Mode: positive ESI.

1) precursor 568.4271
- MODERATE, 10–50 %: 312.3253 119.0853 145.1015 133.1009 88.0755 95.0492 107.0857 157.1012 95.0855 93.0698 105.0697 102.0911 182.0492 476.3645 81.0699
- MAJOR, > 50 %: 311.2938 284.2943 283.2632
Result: Formula candidates: C36H59NO2P+ 0.24. Small ions: 157.1012 C12H13+, 145.1015 C11H13+, 119.0853 C9H11+, 107.0857 C8H11+, 105.0697 C8H9+, 102.0911 C5H12NO+, 95.0855 C7H11+, 95.0492 C6H7O+, 93.0698 C7H9+, 88.0755 C4H10NO+, 81.0699 C6H9+. Retention 711 s.

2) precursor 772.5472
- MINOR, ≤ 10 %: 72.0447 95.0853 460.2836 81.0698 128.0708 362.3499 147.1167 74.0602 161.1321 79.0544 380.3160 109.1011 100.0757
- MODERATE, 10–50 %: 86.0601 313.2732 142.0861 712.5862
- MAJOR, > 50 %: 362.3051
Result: Small ions: 147.1167 C11H15+, 142.0861 C7H12NO2+, 128.0708 C6H10NO2+, 95.0853 C7H11+, 86.0601 C4H8NO+, 81.0698 C6H9+, 74.0602 C3H8NO+, 72.0447 C3H6NO+. Retention 693 s.

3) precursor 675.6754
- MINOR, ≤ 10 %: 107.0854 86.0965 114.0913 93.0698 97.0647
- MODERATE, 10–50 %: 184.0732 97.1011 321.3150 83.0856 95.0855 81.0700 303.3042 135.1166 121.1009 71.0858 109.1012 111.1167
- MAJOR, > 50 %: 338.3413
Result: Possibly a dimer of the ion at 338.3413. Small ions: 114.0913 C6H12NO+, 111.1167 C8H15+, 109.1012 C8H13+, 107.0854 C8H11+, 97.1011 C7H13+, 97.0647 C6H9O+, 95.0855 C7H11+, 93.0698 C7H9+, 86.0965 C5H12N+, 83.0856 C6H11+, 81.0700 C6H9+, 71.0858 C5H11+. Retention 701 s.

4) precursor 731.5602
- MINOR, ≤ 10 %: 147.1167 119.0854 161.1322 149.1324 133.1009 221.1533 93.0698 247.1685 105.0698
- MODERATE, 10–50 %: 81.0700 95.0854 109.1011 107.0855 215.1794 339.2680 121.1010 135.1166
- MAJOR, > 50 %: 357.2784
Result: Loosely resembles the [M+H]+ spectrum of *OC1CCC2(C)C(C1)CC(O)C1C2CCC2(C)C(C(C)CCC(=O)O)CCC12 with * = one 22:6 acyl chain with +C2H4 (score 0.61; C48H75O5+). Formula candidates: C48H75O5+ 0.63; C41H80O8P+ 0.13. If right, neutral C48H74O5, [M+H]+. If C48H75O5+: peaks explained: 357.2784 C24H37O2+, 339.2680 C24H35O+, 247.1685 C16H23O2+, 221.1533 C14H21O2+, 215.1794 C16H23+, 161.1322 C12H17+, 149.1324 C11H17+, 147.1167 C11H15+, 119.0854 C9H11+, 109.1011 C8H13+, 107.0855 C8H11+, 105.0698 C8H9+, 95.0854 C7H11+, 93.0698 C7H9+, 81.0700 C6H9+. Retention 675 s.

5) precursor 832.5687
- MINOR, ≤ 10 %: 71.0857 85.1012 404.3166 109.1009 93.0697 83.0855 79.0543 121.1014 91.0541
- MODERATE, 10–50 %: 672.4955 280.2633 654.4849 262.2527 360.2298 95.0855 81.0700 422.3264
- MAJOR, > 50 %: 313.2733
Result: Small ions: 109.1009 C8H13+, 95.0855 C7H11+, 93.0697 C7H9+, 85.1012 C6H13+, 83.0855 C6H11+, 81.0700 C6H9+, 79.0543 C6H7+, 71.0857 C5H11+. Retention 672 s.

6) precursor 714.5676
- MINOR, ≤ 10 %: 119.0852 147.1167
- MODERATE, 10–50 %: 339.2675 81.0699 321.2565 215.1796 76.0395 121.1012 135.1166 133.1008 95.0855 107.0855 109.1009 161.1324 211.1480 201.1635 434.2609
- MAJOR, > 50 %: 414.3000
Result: Ion C44H76NO6+, likely [M+H]+ of C44H75NO6; structure open. Retention 708 s.
Assigned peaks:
76.0395: C2H6NO2+
81.0699: C6H9+
95.0855: C7H11+
107.0855: C8H11+
109.1009: C8H13+
119.0852: C9H11+
147.1167: C11H15+
161.1324: C12H17+
201.1635: C15H21+
211.1480: C16H19+
215.1796: C16H23+
321.2565: C24H33+
339.2675: C24H35O+
414.3000: C26H40NO3+
Chance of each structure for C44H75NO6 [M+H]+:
CCCCCCCCC=CCCCCCCCC(=O)OC1CCC2(C)C(CCC3C2CC(O)C2(C)C(C(C)CCC(=O)NCC(=O)O)CCC32)C1 (in silico), p=0.12
CCCCCCCCC=CCCCCCCCC(=O)OC1CC2CC(O)CCC2(C)C2CCC3(C)C(C(C)CCC(=O)NCC(=O)O)CCC3C12 (in silico), p=0.04
not listed, p=0.84

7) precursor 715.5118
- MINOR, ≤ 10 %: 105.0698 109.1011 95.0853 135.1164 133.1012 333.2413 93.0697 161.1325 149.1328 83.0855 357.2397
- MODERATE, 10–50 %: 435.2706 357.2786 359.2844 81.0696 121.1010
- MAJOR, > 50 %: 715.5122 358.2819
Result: Small ions: 161.1325 C12H17+, 149.1328 C11H17+, 109.1011 C8H13+, 105.0698 C8H9+, 95.0853 C7H11+, 93.0697 C7H9+, 83.0855 C6H11+, 81.0696 C6H9+. Retention 674 s.

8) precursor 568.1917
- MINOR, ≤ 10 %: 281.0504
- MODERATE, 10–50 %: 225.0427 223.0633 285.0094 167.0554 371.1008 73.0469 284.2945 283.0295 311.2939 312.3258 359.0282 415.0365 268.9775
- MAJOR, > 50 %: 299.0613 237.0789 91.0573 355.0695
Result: Likely siloxane background ion. Retention 706 s.

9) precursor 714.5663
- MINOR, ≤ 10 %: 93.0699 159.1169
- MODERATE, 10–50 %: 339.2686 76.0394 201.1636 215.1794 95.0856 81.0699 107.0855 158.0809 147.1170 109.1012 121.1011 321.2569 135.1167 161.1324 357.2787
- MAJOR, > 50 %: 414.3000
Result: Ion C44H76NO6+, likely [M+H]+ of C44H75NO6; structure open. Retention 684 s.
Assigned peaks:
76.0394: C2H6NO2+
81.0699: C6H9+
93.0699: C7H9+
95.0856: C7H11+
107.0855: C8H11+
109.1012: C8H13+
147.1170: C11H15+
158.0809: C7H12NO3+
159.1169: C12H15+
161.1324: C12H17+
201.1636: C15H21+
215.1794: C16H23+
321.2569: C24H33+
339.2686: C24H35O+
357.2787: C24H37O2+
414.3000: C26H40NO3+
Chance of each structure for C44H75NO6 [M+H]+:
CCCCCCCCC=CCCCCCCCC(=O)OC1CCC2(C)C(CCC3C2CC(O)C2(C)C(C(C)CCC(=O)NCC(=O)O)CCC32)C1 (in silico), p=0.12
CCCCCCCCC=CCCCCCCCC(=O)OC1CC2CC(O)CCC2(C)C2CCC3(C)C(C(C)CCC(=O)NCC(=O)O)CCC3C12 (in silico), p=0.04
not listed, p=0.84

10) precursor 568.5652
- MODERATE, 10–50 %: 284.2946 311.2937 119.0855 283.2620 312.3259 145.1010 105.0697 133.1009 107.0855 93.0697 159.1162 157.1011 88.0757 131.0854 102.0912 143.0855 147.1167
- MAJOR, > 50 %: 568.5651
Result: Formula candidates: C36H74NO3+ 0.83. If right, neutral C36H73NO3, [M+H]+. If C36H74NO3+: fragments: 312.3259 C20H42NO+, 311.2937 C20H39O2+, 284.2946 C18H38NO+, 283.2620 C18H35O2+, 159.1162 C12H15+, 147.1167 C11H15+, 145.1010 C11H13+, 131.0854 C10H11+, 119.0855 C9H11+, 107.0855 C8H11+, 105.0697 C8H9+, 102.0912 C5H12NO+, 93.0697 C7H9+, 88.0757 C4H10NO+. Retention 700 s.

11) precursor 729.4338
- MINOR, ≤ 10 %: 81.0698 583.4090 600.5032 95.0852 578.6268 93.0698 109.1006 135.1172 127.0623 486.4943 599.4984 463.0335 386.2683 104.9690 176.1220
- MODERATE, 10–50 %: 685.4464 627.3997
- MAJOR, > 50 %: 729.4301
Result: Small ions: 109.1006 C8H13+, 95.0852 C7H11+, 93.0698 C7H9+, 81.0698 C6H9+. Retention 699 s.

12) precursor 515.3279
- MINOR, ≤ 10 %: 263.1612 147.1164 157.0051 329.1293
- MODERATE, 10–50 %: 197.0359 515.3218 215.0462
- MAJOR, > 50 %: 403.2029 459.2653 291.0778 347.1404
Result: Ion C31H48O4P+, likely [M+H]+ of C31H47O4P; structure open. Retention 677 s.
Assigned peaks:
197.0359: C9H10O3P+
215.0462: C9H12O4P+
291.0778: C15H16O4P+
347.1404: C19H24O4P+
403.2029: C23H32O4P+
459.2653: C27H40O4P+

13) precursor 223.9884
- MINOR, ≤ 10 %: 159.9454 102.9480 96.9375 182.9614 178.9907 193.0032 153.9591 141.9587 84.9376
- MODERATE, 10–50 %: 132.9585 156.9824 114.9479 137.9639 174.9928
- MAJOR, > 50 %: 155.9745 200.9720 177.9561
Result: Likely inorganic or metal-containing ion. Retention 710 s.

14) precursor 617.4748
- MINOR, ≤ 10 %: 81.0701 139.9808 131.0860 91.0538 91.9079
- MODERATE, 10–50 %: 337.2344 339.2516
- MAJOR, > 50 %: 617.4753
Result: Tentative composition C36H66NaO6+. Retention 693 s.
Assigned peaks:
81.0701: C6H9+
91.0538: C7H7+
131.0860: C10H11+
337.2344: C18H34NaO4+
339.2516: C20H35O4+
617.4753: C36H66NaO6+ (precursor)

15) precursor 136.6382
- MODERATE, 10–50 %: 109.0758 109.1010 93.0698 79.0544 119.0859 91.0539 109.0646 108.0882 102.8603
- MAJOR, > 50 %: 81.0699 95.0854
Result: No confident match or formula. Retention 701 s.

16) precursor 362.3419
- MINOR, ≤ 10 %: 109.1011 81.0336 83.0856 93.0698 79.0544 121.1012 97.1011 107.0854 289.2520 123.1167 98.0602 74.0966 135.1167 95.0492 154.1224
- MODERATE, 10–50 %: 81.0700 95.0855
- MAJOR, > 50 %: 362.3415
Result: Ion C24H44NO+, likely [M+H]+ of C24H43NO; structure open. Retention 683 s.
Assigned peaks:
74.0966: C4H12N+
79.0544: C6H7+
81.0336: C5H5O+
81.0700: C6H9+
83.0856: C6H11+
93.0698: C7H9+
95.0492: C6H7O+
95.0855: C7H11+
97.1011: C7H13+
98.0602: C5H8NO+
107.0854: C8H11+
109.1011: C8H13+
154.1224: C9H16NO+
289.2520: C20H33O+
362.3415: C24H44NO+ (precursor)

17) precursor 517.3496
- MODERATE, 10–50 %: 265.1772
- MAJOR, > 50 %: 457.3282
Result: Ion C29H50NaO6+, likely [M+Na]+ of C29H50O6; structure open. This ion alone may not settle the call. Retention 698 s.
Assigned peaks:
265.1772: C14H26NaO3+
457.3282: C27H46NaO4+

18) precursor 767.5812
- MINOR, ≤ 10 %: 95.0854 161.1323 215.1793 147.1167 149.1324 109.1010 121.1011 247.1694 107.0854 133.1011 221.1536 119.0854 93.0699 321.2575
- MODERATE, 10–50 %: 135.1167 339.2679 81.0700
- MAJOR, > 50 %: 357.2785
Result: [M+H]+ of C48H78O7; a weak lead is CC(CCC(=O)OC1CCC2(C)C(CCC3C2CC(O)C2(C)C(C(C)CCC(=O)O)CCC32)C1)C1CCC2C3CCC4CC(O)CCC4(C)C3CC(O)C12C or something close to it. Retention 672 s.
Assigned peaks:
81.0700: C6H9+
93.0699: C7H9+
95.0854: C7H11+
107.0854: C8H11+
109.1010: C8H13+
119.0854: C9H11+
147.1167: C11H15+
149.1324: C11H17+
161.1323: C12H17+
215.1793: C16H23+
221.1536: C14H21O2+
247.1694: C16H23O2+
321.2575: C24H33+
339.2679: C24H35O+
357.2785: C24H37O2+

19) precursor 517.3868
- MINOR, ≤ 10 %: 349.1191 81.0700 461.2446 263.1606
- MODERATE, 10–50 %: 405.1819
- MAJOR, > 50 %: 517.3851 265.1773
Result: Tentative composition C30H54NaO5+. Retention 680 s.
Assigned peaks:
81.0700: C6H9+
263.1606: C14H24NaO3+
265.1773: C14H26NaO3+
517.3851: C30H54NaO5+ (precursor)

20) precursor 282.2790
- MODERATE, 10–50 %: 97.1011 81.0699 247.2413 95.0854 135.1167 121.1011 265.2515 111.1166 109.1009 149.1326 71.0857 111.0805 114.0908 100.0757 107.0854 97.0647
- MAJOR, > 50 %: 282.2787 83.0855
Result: A weak lead: FA 18:1 amide, C18H35NO, [M+H]+. Retention 710 s.
Assigned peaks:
71.0857: C5H11+
81.0699: C6H9+
83.0855: C6H11+
95.0854: C7H11+
97.0647: C6H9O+
97.1011: C7H13+
100.0757: C5H10NO+
107.0854: C8H11+
109.1009: C8H13+
111.0805: C7H11O+
111.1166: C8H15+
114.0908: C6H12NO+
149.1326: C11H17+
247.2413: C18H31+
265.2515: C18H33O+
282.2787: C18H36NO+ (precursor)

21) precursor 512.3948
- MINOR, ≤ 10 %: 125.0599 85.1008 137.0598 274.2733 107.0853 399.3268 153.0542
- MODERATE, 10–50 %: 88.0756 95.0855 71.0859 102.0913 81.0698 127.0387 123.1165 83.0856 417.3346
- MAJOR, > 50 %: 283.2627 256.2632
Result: Tentative composition C29H54NO6+. Retention 699 s.
Assigned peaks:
71.0859: C5H11+
81.0698: C6H9+
83.0856: C6H11+
85.1008: C6H13+
95.0855: C7H11+
107.0853: C8H11+
125.0599: C7H9O2+
127.0387: C6H7O3+
137.0598: C8H9O2+
153.0542: C8H9O3+
256.2632: C16H34NO+
274.2733: C16H36NO2+
283.2627: C18H35O2+
399.3268: C27H43O2+
417.3346: C27H45O3+

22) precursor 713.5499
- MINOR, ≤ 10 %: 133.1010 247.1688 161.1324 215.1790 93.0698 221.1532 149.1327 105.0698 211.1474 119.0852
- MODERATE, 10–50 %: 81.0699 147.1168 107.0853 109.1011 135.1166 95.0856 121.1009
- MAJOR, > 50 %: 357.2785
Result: Possibly a dimer of the ion at 357.2785. Formula candidates: C48H73O4+ 0.67. If right, neutral C48H72O4, [M+H]+. If C48H73O4+: peaks explained: 357.2785 C24H37O2+, 247.1688 C16H23O2+, 221.1532 C14H21O2+, 215.1790 C16H23+, 211.1474 C16H19+, 161.1324 C12H17+, 149.1327 C11H17+, 147.1168 C11H15+, 119.0852 C9H11+, 109.1011 C8H13+, 107.0853 C8H11+, 105.0698 C8H9+, 95.0856 C7H11+, 93.0698 C7H9+, 81.0699 C6H9+. Retention 676 s.

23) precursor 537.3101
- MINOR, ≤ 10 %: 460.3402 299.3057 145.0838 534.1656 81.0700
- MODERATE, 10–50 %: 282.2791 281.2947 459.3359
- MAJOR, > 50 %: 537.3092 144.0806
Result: Tentative composition C31H47NaO4P+. This ion alone may not settle the call. Much of the strong signal is not assigned to this ion. Retention 677 s.

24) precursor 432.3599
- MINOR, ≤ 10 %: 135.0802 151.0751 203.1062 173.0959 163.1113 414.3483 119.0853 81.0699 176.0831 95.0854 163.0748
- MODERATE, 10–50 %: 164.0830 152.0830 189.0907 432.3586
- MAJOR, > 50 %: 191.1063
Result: Formula candidates: C24H51NO3P+ 0.23. Small ions: 135.0802 C9H11O+. Retention 708 s.

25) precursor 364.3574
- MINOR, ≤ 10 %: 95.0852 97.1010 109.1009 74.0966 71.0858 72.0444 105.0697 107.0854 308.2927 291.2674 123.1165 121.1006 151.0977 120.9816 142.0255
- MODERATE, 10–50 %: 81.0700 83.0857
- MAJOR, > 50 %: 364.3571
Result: Probably FA 20:2 amide of isobutylamine, C24H45NO, as [M+H]+. Retention 707 s.
Assigned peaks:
71.0858: C5H11+
72.0444: C3H6NO+
74.0966: C4H12N+
81.0700: C6H9+
83.0857: C6H11+
95.0852: C7H11+
97.1010: C7H13+
105.0697: C8H9+
107.0854: C8H11+
109.1009: C8H13+
291.2674: C20H35O+
364.3571: C24H46NO+ (precursor)

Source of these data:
Organisms in the study include: Homo sapiens, Solanum lycopersicum
Acquired on: Q Exactive
Extract: 70/30 methanol/water, SPE
Method: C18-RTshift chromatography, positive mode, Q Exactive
Material: mixture of extracts
Group: mixture percent fecal 1_fecal 2_tomato_serum: 75_0_0_25
Study: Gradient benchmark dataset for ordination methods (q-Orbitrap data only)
